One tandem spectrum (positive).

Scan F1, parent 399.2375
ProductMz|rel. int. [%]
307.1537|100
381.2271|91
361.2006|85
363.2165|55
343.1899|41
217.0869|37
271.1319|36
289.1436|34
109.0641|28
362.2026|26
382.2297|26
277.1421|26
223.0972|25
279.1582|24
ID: Tentative composition C21H35O7+. Retention 168 s.

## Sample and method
Species: Homo sapiens
Mass spectrometer: maXis
Study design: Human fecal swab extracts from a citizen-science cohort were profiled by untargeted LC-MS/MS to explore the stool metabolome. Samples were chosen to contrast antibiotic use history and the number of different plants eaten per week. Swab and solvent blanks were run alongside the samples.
Material: feces (swab extract)
Extract: 90% ethanol
Dataset: AMG 500 09202016
Keywords: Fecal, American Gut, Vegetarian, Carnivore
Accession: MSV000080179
